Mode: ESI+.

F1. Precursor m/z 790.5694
146.9820: 74 = C2H5NaO4P+; 184.0735: 4; 585.5245: 30; 586.5278: 9; 607.5068: 84; 608.5098: 24; 731.4988: 100 = C41H73NaO7P+ (C3H9N lost); 732.5030: 31; 790.5729: 5 = precursor
What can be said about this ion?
C44H82NNaO7P+; most likely C44H82NO7P as [M+Na]+. No structure assigned. Likely class: Glycerophospholipids. RT = 19.8 min

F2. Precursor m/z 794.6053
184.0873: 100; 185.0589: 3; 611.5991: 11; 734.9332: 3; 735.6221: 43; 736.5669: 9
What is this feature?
Best ion formula, uncertain: C46H85NO7P+. A better scan would help confirm this. RT = 19.8 min

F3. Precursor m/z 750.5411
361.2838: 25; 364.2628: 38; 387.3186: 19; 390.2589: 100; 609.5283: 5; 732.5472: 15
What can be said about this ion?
The ion is C43H77NO7P+. A better scan would help confirm this. RT = 20.1 min

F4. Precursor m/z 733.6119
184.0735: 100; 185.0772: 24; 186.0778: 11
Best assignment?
Best ion formula, uncertain: C41H84N2O6P+. The selected precursor is its M+2 isotope peak. RT = 20.2 min

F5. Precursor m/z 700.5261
337.3094: 29 = C22H41O2+; 364.2878: 100; 682.5872: 12
Identity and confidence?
Best ion formula, uncertain: C39H75NO7P+. A better scan would help confirm this. RT = 20.4 min

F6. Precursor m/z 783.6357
184.0279: 100 = C8H9O3P+•; 599.5352: 4; 600.5162: 3; 723.5422: 29; 724.5204: 16; 765.6324: 16
Which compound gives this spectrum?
C45H88N2O6P+; most likely C45H87N2O6P as [M+H]+. No structure assigned. A better scan would help confirm this. RT = 20.6 min

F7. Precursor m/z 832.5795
146.9819: 41 = C2H5NaO4P+; 341.3053: 7 = C21H41O3+; 489.2377: 4 = C25H39NaO6P+; 627.5355: 15; 649.5165: 100; 773.5090: 17 = C43H75NaO8P+ (C3H9N lost); 832.5828: 5 = precursor
Annotation?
Tentatively the lipid PC 38:4 (C46H84NO8P, [M+Na]+). RT = 20.6 min

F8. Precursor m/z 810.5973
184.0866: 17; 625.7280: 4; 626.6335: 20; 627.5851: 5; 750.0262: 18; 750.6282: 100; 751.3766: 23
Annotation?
Best ion formula, uncertain: C46H85NO8P+. RT = 20.8 min

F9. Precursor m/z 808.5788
146.9819: 100 = C2H5NaO4P+; 184.0735: 68; 465.2382: 6 = C23H39NaO6P+; 603.5357: 41; 604.5386: 11; 625.5169: 87; 626.5210: 24; 749.5102: 25 = C41H75NaO8P+ (C3H9N lost); 750.5138: 7; 808.5841: 9 = precursor
What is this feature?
Tentatively the lipid PC 36:2 (C44H84NO8P, [M+Na]+). A better scan would help confirm this. RT = 20.9 min

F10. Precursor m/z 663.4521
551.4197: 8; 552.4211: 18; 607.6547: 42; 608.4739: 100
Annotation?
The ion is C42H64O4P+. A better scan would help confirm this. RT = 21.0 min

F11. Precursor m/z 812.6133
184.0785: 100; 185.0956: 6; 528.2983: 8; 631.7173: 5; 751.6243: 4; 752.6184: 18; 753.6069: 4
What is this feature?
The ion is C46H87NO8P+. Some main peaks are unassigned, so the spectrum may be mixed. RT = 21.0 min

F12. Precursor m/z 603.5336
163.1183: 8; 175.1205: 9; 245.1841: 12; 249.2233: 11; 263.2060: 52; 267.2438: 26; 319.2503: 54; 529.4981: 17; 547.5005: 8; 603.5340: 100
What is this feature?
Best ion formula, uncertain: C39H71O4+. A better scan would help confirm this. Some main peaks are unassigned, so the spectrum may be mixed. RT = 21.1 min

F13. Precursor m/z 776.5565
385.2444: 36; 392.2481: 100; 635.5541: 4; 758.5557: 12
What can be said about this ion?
Best ion formula, uncertain: C45H79NO7P+. A better scan would help confirm this. RT = 21.4 min

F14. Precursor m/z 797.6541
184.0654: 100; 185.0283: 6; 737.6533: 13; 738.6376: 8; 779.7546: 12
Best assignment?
Tentatively the lipid SM 41:3;O2 (C46H89N2O6P, [M+H]+). A better scan would help confirm this. RT = 21.5 min

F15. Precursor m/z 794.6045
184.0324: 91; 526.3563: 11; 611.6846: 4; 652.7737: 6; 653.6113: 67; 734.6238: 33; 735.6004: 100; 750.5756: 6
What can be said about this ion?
Best ion formula, uncertain: C46H85NO7P+. A better scan would help confirm this. RT = 21.5 min

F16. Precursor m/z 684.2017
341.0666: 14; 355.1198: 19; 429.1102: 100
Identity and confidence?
Reads as siloxane background ion. A better scan would help confirm this. RT = 21.5 min

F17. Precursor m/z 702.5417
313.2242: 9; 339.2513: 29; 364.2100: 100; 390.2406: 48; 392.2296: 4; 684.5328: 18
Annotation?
Best ion formula, uncertain: C39H77NO7P+. RT = 21.7 min

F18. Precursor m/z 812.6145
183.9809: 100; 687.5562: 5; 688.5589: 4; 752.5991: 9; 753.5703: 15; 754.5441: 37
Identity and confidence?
Best ion formula, uncertain: C46H87NO8P+. A better scan would help confirm this. RT = 21.7 min

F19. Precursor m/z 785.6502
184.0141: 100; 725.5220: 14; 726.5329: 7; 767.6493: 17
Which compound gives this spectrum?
Probably SM 40:2;O2, C45H89N2O6P, as [M+H]+. RT = 21.9 min

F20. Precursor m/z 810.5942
146.9820: 100 = C2H5NaO4P+; 184.0736: 33; 467.2536: 5 = C23H41NaO6P+; 605.5512: 45; 606.5552: 13; 627.5328: 68; 628.5371: 22; 751.5256: 22 = C41H77NaO8P+ (C3H9N lost); 752.5302: 8; 810.6004: 9 = precursor
Identity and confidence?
Best ion formula, uncertain: C44H86NNaO8P+. A better scan would help confirm this. RT = 21.9 min

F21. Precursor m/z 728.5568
337.2508: 25 = C17H38O4P+; 392.2623: 100; 710.5640: 11
Annotation?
Probably PE 36:1, C41H80NO8P, as [M+H-H2O]+. A better scan would help confirm this. RT = 22.0 min

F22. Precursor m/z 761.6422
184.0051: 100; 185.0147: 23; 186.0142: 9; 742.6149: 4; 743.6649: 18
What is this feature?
Best ion formula, uncertain: C43H88N2O6P+. The selected precursor is its M+2 isotope peak. RT = 22.0 min

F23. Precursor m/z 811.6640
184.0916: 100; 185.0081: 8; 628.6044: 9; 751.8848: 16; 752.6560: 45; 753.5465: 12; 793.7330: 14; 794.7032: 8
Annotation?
Best ion formula, uncertain: C47H92N2O6P+. A better scan would help confirm this. Some main peaks are unassigned, so the spectrum may be mixed. RT = 22.0 min

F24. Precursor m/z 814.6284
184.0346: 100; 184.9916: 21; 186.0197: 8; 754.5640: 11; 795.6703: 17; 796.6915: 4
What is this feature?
Best ion formula, uncertain: C46H89NO8P+. RT = 22.0 min

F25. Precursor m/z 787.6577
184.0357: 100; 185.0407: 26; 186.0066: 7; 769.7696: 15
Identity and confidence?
Best ion formula, uncertain: C45H90N2O6P+. The selected precursor is its M+2 isotope peak. RT = 22.1 min

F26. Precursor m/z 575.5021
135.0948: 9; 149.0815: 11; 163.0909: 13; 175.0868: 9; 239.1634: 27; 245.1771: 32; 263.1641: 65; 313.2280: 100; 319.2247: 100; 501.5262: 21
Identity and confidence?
The ion is C37H67O4+. A better scan would help confirm this. RT = 22.3 min

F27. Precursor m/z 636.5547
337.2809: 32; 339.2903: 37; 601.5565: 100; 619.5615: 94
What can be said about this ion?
Best ion formula, uncertain: C39H74NO5+. Some main peaks are unassigned, so the spectrum may be mixed. RT = 22.3 min

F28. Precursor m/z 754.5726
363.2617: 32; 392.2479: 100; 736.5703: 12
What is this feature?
Best ion formula, uncertain: C43H81NO7P+. Likely class: Glycerophospholipids. RT = 22.3 min

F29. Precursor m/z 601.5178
95.0854: 23 = C7H11+; 109.1012: 17 = C8H13+; 121.1013: 13 = C9H13+; 123.1170: 11 = C9H15+; 135.1171: 12 = C10H15+; 263.2374: 16 = C18H31O+; 265.2532: 8 = C18H33O+; 527.4830: 11 = C36H63O2+ (C3H6O2 lost); 545.4938: 15 = C36H65O3+ (C3H4O lost); 601.5199: 100 = precursor
Identity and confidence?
Best ion formula, uncertain: C39H69O4+. RT = 22.3 min

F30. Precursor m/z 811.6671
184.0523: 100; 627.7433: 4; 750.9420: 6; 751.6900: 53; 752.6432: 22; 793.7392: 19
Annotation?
C47H92N2O6P+; most likely C47H91N2O6P as [M+H]+. No structure assigned. Likely class: Sphingolipids. A better scan would help confirm this. RT = 22.3 min

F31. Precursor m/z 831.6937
184.0379: 100 = C4H11NO5P+; 813.7281: 7
What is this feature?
C47H96N2O7P+; most likely C47H95N2O7P as [M+H]+. No structure assigned. A better scan would help confirm this. RT = 22.4 min

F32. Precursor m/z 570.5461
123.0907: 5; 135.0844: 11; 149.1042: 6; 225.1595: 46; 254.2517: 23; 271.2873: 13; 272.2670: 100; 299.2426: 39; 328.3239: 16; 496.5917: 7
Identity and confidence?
Best ion formula, uncertain: C35H72NO4+. A better scan would help confirm this. RT = 22.5 min

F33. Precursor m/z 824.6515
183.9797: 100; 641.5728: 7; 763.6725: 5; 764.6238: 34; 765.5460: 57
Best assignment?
Best ion formula, uncertain: C48H91NO7P+. RT = 22.6 min

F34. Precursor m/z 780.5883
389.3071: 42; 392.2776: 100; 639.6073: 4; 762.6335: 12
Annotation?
The ion is C45H83NO7P+. A better scan would help confirm this. RT = 22.7 min

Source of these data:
Source: Homo sapiens
Acquired on: LTQ Velos ETD
Sample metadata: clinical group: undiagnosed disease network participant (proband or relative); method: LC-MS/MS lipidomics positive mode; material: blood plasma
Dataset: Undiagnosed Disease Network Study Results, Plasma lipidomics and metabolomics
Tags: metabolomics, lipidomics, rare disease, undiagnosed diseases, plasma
